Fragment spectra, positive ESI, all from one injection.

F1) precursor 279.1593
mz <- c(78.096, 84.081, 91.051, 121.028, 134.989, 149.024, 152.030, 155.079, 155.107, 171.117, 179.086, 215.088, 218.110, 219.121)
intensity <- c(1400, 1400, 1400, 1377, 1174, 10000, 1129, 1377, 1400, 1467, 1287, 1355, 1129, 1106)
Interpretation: Fragments with one fitting formula: 171.117 C13H15+, 84.081 C5H10N+. It comes off at 96 s.

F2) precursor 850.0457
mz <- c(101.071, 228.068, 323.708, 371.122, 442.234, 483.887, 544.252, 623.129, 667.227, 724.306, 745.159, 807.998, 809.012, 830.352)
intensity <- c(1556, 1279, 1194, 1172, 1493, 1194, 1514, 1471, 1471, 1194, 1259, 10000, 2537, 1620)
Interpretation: Mass differences fit C3H6 to 807.998. Fragments with one fitting formula: 101.071 C4H9N2O+. It comes off at 238 s.

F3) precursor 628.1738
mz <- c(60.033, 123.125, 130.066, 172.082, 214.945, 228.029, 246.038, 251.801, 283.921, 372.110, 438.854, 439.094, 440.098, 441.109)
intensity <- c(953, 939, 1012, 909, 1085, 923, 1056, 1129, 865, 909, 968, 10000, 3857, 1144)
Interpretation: Unassigned. It comes off at 270 s.

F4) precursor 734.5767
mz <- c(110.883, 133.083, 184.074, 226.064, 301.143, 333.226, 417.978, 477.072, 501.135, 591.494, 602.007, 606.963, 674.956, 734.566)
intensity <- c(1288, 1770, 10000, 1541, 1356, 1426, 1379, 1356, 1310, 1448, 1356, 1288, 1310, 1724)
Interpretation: Tentative formulas, best first: C40H80NO10+, score 0.17. It comes off at 381 s.

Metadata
Study organism: Homo sapiens
Mass spectrometer: maXis
Preparation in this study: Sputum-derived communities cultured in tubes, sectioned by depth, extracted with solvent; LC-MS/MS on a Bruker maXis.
Sample: treatment: tobramycin; material: sputum culture section
Dataset: 3D WinCF Tubes
